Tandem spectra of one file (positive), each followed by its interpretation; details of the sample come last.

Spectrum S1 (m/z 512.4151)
(133.087;1.00) / (169.195;0.24) <C12H25+> / (177.113;0.59) / (213.220;0.20) <C14H29O+> / (221.138;0.10) <C10H21O5+> / (239.149;0.10) <C10H23O6+> / (257.246;0.16) <C16H33O2+> / (258.251;0.07) / (327.200;0.26) <C14H31O8+> / (495.384;0.29) <C26H55O8+ (loss of NH3)>
Annotation: [M+NH4]+ of C26H54O8; a weak lead is Dodecylheptaglycol, CCCCCCCCCCCCOCCOCCOCCOCCOCCOCCOCCO or something close to it. Likely class: Organooxygen compounds. RT 8.4 min.
Chance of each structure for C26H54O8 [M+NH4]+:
- Dodecylheptaglycol, CCCCCCCCCCCCOCCOCCOCCOCCOCCOCCOCCO: 64%
- something else: 36%

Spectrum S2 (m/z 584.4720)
(133.086;1.00) / (177.112;0.63) / (178.117;0.12) / (197.226;0.21) <C14H29+> / (221.139;0.19) <C10H21O5+> / (241.251;0.14) <C16H33O+> / (285.279;0.27) <C18H37O2+> / (329.305;0.14) / (371.226;0.26) <C16H35O9+> / (567.443;0.34) <C30H63O9+ (loss of NH3)>
Annotation: [M+NH4]+ of C30H62O9; a weak lead is CCCCCCCCCCCCCCOCCOCCOCCOCCOCCOCCOCCOCCO or something close to it. Likely class: Organooxygen compounds. RT 9.4 min.
Chance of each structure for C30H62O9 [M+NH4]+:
- CCCCCCCCCCCCCCOCCOCCOCCOCCOCCOCCOCCOCCO: 52%
- something else: 48%

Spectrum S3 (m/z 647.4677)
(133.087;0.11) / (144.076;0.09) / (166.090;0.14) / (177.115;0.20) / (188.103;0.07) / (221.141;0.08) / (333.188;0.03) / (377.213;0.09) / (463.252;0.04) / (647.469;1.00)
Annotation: Likely formula C33H68O10 ([M+Na]+, ion C33H68NaO10+). RT 9.7 min.

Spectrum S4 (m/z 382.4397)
(185.014;0.05) / (214.252;0.23) <C14H32N+> / (382.440;1.00) <C26H56N+ (precursor)>
Annotation: [M]+ of C26H56N; probably Didodecyl-dimethylammonium, CCCCCCCCCCCC[N+](C)(C)CCCCCCCCCCCC or a near isomer. Likely class: Organonitrogen compounds. A better scan would help confirm this. RT 10.1 min.
Chance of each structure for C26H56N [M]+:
- Didodecyl-dimethylammonium, CCCCCCCCCCCC[N+](C)(C)CCCCCCCCCCCC: 42%
- something else: 58%

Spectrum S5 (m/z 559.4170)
(133.087;0.03) / (144.078;0.02) / (166.089;0.01) / (177.113;0.01) / (210.115;0.01) / (221.138;0.01) / (333.190;0.01) <C14H30NaO7+> / (377.215;0.02) <C16H34NaO8+> / (421.238;0.01) / (559.417;1.00) <C29H60NaO8+ (precursor)>
Annotation: Likely formula C29H60O8 ([M+Na]+, ion C29H60NaO8+). Likely class: Organooxygen compounds. RT 9.9 min.
Chance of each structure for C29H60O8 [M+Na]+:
- CCCCCCCCCCCCCOCCOCCOCCOCCOCCOCCOCCOCC: 36%
- CCCCCCCCCCCCCCCOCCOCCOCCOCCOCCOCCOCCO: 15%
- CCCCCCCCCCCCOCCOCCOCCOCCOCCCCCOCCOCCO: 4%
- something else: 45%

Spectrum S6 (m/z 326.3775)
(186.222;0.26) <C12H28N+> / (214.256;0.06) / (326.376;1.00) <C22H48N+ (precursor)>
Annotation: [M]+ of C22H48N; a weak lead is Didecyl-dimethylammonium, CCCCCCCCCC[N+](C)(C)CCCCCCCCCC or something close to it. Likely class: Organonitrogen compounds. A better scan would help confirm this. RT 8.7 min.
Chance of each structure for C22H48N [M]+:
- Didecyl-dimethylammonium, CCCCCCCCCC[N+](C)(C)CCCCCCCCCC: 63%
- something else: 37%

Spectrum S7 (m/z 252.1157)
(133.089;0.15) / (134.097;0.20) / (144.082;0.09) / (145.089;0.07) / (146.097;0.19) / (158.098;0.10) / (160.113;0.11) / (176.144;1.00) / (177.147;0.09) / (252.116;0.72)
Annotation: Ranked ion formulas (unconfirmed): C12H18N3OS+ (score 0.30, explains 95%). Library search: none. RT 14.2 min.

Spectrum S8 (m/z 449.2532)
(133.084;0.08) / (144.073;0.05) / (177.112;0.09) / (233.068;0.04) / (296.334;0.06) / (297.334;0.08) / (369.297;1.00) <C20H42NaO4+ (loss of SO3)> / (370.299;0.25) / (377.207;0.06) / (437.227;0.04)
Annotation: [M+Na]+ of C20H42O7S; probably 2-[2-(2-tetradecoxyethoxy)ethoxy]ethyl hydrogen sulfate, CCCCCCCCCCCCCCOCCOCCOCCOS(=O)(=O)O or a near isomer. Likely class: Organic sulfuric acids and derivatives. RT 8.7 min.
Chance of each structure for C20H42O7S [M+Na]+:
- 2-[2-(2-tetradecoxyethoxy)ethoxy]ethyl hydrogen sulfate, CCCCCCCCCCCCCCOCCOCCOCCOS(=O)(=O)O: 76%
- something else: 24%

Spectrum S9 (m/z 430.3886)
(311.295;1.00) <C20H39O2+> / (312.297;0.24) / (313.300;0.04) / (428.274;0.02) / (430.388;0.10) <C25H52NO4+ (precursor)>
Annotation: [M]+ of C25H52NO4; a weak lead is bis(2-hydroxyethyl)-methyl-(2-octadecanoyloxyethyl)azanium, CCCCCCCCCCCCCCCCCC(=O)OCC[N+](C)(CCO)CCO or something close to it. RT 8.7 min.
Chance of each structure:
- bis(2-hydroxyethyl)-methyl-(2-octadecanoyloxyethyl)azanium, CCCCCCCCCCCCCCCCCC(=O)OCC[N+](C)(CCO)CCO as [M]+: 62%
- 2-(2-prop-2-enoxyethoxy)ethyl octadecanoate, C=CCOCCOCCOC(=O)CCCCCCCCCCCCCCCCC as [M+NH4]+: 4%
- 2-[2-[2-(methylamino)ethoxy]ethoxy]ethyl octadecanoate, CCCCCCCCCCCCCCCCCC(=O)OCCOCCOCCNC as [M+H]+: 3%
- something else: 31%

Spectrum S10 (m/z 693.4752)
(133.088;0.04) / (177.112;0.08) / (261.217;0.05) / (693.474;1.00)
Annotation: Likely formula C34H70O12 ([M+Na]+, ion C34H70NaO12+). Another ion of the same compound would help confirm this. RT 8.4 min.

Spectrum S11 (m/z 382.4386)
(186.220;0.06) <C12H28N+> / (214.250;0.21) <C14H32N+> / (382.438;1.00) <C26H56N+ (precursor)>
Annotation: [M]+ of C26H56N; a weak lead is Didodecyl-dimethylammonium, CCCCCCCCCCCC[N+](C)(C)CCCCCCCCCCCC or something close to it. RT 10.2 min.
Chance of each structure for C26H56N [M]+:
- Didodecyl-dimethylammonium, CCCCCCCCCCCC[N+](C)(C)CCCCCCCCCCCC: 37%
- something else: 63%

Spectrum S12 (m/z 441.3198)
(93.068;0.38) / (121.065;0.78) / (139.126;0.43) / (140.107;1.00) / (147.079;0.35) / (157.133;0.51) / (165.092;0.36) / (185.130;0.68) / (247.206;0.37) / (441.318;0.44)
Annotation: Tentative composition C25H45O6+. A better scan would help confirm this. Some main peaks are unassigned, so the spectrum may be mixed. RT 8.3 min.

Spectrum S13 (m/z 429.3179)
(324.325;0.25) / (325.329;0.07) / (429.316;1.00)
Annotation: Tentative composition C22H46NaO6+. Another ion of the same compound would help confirm this. RT 8.5 min.

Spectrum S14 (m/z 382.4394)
(170.997;0.08) / (172.993;0.05) / (212.236;0.05) <C14H30N+> / (214.254;0.14) <C14H32N+> / (215.255;0.06) / (382.439;1.00) <C26H56N+ (precursor)>
Annotation: [M]+ of C26H56N; a weak lead is Didodecyl-dimethylammonium, CCCCCCCCCCCC[N+](C)(C)CCCCCCCCCCCC or something close to it. Likely class: Organonitrogen compounds. RT 10.1 min.
Chance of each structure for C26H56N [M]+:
- Didodecyl-dimethylammonium, CCCCCCCCCCCC[N+](C)(C)CCCCCCCCCCCC: 52%
- something else: 48%

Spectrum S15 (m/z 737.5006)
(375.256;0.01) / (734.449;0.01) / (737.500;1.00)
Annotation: Composition C36H74NaO13+; not identified further. Another ion of the same compound would help confirm this. RT 8.3 min.

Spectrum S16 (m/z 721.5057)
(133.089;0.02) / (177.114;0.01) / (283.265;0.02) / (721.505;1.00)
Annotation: Tentative composition C36H74NaO12+. Another ion of the same compound would help confirm this. RT 9.2 min.

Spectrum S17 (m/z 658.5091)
(133.087;1.00) / (177.113;0.93) / (183.211;0.32) <C13H27+> / (221.139;0.27) <C10H21O5+> / (227.237;0.20) <C15H31O+> / (265.163;0.15) <C12H25O6+> / (271.264;0.28) <C17H35O2+> / (459.281;0.23) <C20H43O11+> / (641.480;0.35) <C33H69O11+ (loss of NH3)> / (658.504;0.37) <C33H72NO11+ (precursor)>
Annotation: [M+NH4]+ of C33H68O11; a weak lead is C13-Alcohol-10-ethoxylate, CCCCCCCCCCCCCOCCOCCOCCOCCOCCOCCOCCOCCOCCOCCO or something close to it. RT 8.8 min.
Chance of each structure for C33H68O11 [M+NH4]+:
- C13-Alcohol-10-ethoxylate, CCCCCCCCCCCCCOCCOCCOCCOCCOCCOCCOCCOCCOCCOCCO: 41%
- CC(C)CCCCCCCCCCOCCOCCOCCOCCOCCOCCOCCOCCOCCOCCO: 4%
- something else: 55%

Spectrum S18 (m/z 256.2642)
(102.093;0.10) <C5H12NO+> / (116.107;0.04) <C6H14NO+> / (186.189;0.06) / (200.201;0.05) <C12H26NO+ (loss of C4H8)> / (256.264;1.00) <C16H34NO+ (precursor)>
Annotation: [M+H]+ of C16H33NO; a weak lead is amylamine-C11:0, CCCCCCCCCCC(=O)NCCCCC or something close to it. Likely class: Fatty Acyls. RT 9.2 min.
Chance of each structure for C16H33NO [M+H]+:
- amylamine-C11:0, CCCCCCCCCCC(=O)NCCCCC: 24%
- N-(9-methyldecyl)pentanamide, CCCCC(=O)NCCCCCCCCC(C)C: 16%
- N-(3-methylbutyl)undecanamide, CCCCCCCCCCC(=O)NCCC(C)C: 11%
- N-butyldodecanamide, CCCCCCCCCCCC(=O)NCCCC: 8%
- N-(2,2-dimethylpropyl)undecanamide, CCCCCCCCCCC(=O)NCC(C)(C)C: 3%
- something else: 38%

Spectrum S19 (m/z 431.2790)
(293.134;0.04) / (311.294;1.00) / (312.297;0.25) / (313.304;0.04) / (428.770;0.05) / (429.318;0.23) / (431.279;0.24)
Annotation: Composition C26H39O5+; not identified further. A better scan would help confirm this. RT 8.7 min.

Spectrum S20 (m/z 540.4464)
(133.087;1.00) / (134.090;0.17) / (177.113;0.58) / (195.125;0.12) / (197.227;0.27) <C14H29+> / (221.138;0.18) / (285.280;0.18) <C18H37O2+> / (327.200;0.42) <C14H31O8+> / (329.303;0.12) / (523.418;0.21) <C28H59O8+ (loss of NH3)>
Annotation: Likely formula C28H58O8 ([M+NH4]+, ion C28H62NO8+). Likely class: Organooxygen compounds. A better scan would help confirm this. RT 9.4 min.
Chance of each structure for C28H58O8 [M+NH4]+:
- CCCCCCCCCCCCCCOCCOCCOCCOCCOCCOCCOCCO: 36%
- something else: 64%

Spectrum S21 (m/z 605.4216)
(121.064;0.02) / (133.086;0.03) / (165.091;0.02) <C10H13O2+> / (209.118;0.01) <C12H17O3+> / (261.223;0.02) <C18H29O+> / (262.226;0.02) / (305.249;0.02) <C20H33O2+> / (447.260;0.02) <C20H40NaO9+> / (587.415;0.02) <C30H60NaO9+ (loss of H2O)> / (605.421;1.00) <C30H62NaO10+ (precursor)>
Annotation: [M+Na]+ of C30H62O10; a weak lead is Polidocanol, CCCCCCCCCCCCOCCOCCOCCOCCOCCOCCOCCOCCOCCO or something close to it. Likely class: Organooxygen compounds. Another ion of the same compound would help confirm this. RT 8.5 min.

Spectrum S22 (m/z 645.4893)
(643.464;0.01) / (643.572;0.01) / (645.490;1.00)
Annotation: Tentative composition C34H70NaO9+. Another ion of the same compound would help confirm this. RT 11.2 min.

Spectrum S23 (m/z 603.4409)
(125.001;0.02) / (133.087;0.03) / (144.078;0.02) / (155.099;0.02) / (177.114;0.04) / (188.101;0.02) / (289.160;0.02) / (333.191;0.02) <C14H30NaO7+> / (603.442;1.00) <C31H64NaO9+ (precursor)>
Annotation: Likely formula C31H64O9 ([M+Na]+, ion C31H64NaO9+). A better scan would help confirm this. RT 9.8 min.
Chance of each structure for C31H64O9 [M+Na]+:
- CCCCCCCCCCCCCCCOCCOCCOCCOCCOCCOCCOCCOCCO: 20%
- CCCCCCCCCCCCCOCCOCCOCCOCCOCCOCCOCCOCCOCC: 12%
- CCCCCCCCCCCCOCC(C)OCC(C)OCC(C)OCCOCCOCCOCCOCCO: 3%
- something else: 65%

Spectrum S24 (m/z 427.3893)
(324.326;1.00) <C21H42NO+> / (325.328;0.24)
Annotation: [M+H]+ of C25H50N2O3; a weak lead is carboxymethyl-dimethyl-[3-(octadecanoylamino)propyl]azanium, CCCCCCCCCCCCCCCCCC(=O)NCCC[N+](C)(C)CC(=O)[O-] or something close to it. RT 8.4 min.
Chance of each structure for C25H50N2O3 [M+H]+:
- carboxymethyl-dimethyl-[3-(octadecanoylamino)propyl]azanium, CCCCCCCCCCCCCCCCCC(=O)NCCC[N+](C)(C)CC(=O)[O-]: 69%
- CC(C)CCCCCCCCCCCCCCC(=O)NCCC[N+](C)(C)CC(=O)[O-]: 6%
- something else: 25%

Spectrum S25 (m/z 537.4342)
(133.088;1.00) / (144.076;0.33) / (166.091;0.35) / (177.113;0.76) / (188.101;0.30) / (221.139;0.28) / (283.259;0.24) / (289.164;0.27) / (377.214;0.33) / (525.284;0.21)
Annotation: Tentative composition C29H61O8+. A better scan would help confirm this. Some main peaks are unassigned, so the spectrum may be mixed. RT 9.9 min.

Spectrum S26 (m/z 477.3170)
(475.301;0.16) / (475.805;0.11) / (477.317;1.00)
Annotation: Tentative composition C26H46NaO6+. RT 8.7 min.

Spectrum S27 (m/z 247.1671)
(107.061;0.13) <C6H7N2+> / (124.088;1.00) <C6H10N3+> / (125.091;0.07) / (148.088;0.34) <C8H10N3+ (loss of C4H9N3)> / (149.090;0.03) / (165.115;0.14) / (166.119;0.02) / (189.114;0.03)
Annotation: Tentative composition C12H19N6+. RT 14.2 min.

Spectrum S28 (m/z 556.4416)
(117.091;0.16) <C6H13O2+> / (133.087;1.00) / (169.196;0.27) <C12H25+> / (177.113;0.63) / (213.222;0.21) <C14H29O+> / (221.137;0.13) <C10H21O5+> / (257.248;0.26) <C16H33O2+> / (371.228;0.21) <C16H35O9+> / (539.411;0.27) <C28H59O9+ (loss of NH3)> / (540.417;0.11)
Annotation: [M+NH4]+ of C28H58O9; a weak lead is Octaethylene glycol monododecyl ether, CCCCCCCCCCCCOCCOCCOCCOCCOCCOCCOCCOCCO or something close to it. Likely class: Organooxygen compounds. RT 8.4 min.
Chance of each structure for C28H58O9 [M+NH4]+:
- Octaethylene glycol monododecyl ether, CCCCCCCCCCCCOCCOCCOCCOCCOCCOCCOCCOCCO: 59%
- something else: 41%

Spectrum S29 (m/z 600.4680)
(133.087;1.00) / (134.090;0.18) / (169.196;0.31) <C12H25+> / (177.112;0.75) / (213.224;0.26) <C14H29O+> / (221.139;0.21) <C10H21O5+> / (257.247;0.17) <C16H33O2+> / (301.277;0.19) / (415.250;0.21) <C18H39O10+> / (583.441;0.37) <C30H63O10+ (loss of NH3)>
Annotation: [M+NH4]+ of C30H62O10; a weak lead is Polidocanol, CCCCCCCCCCCCOCCOCCOCCOCCOCCOCCOCCOCCOCCO or something close to it. Likely class: Organooxygen compounds. RT 8.4 min.
Chance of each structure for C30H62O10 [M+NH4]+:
- Polidocanol, CCCCCCCCCCCCOCCOCCOCCOCCOCCOCCOCCOCCOCCO: 58%
- something else: 42%

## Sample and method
Source given for the study: Homo sapiens
Mass spectrometer: maXis
Sample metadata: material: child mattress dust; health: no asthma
Project: Mattress Dust
Keywords: asthma
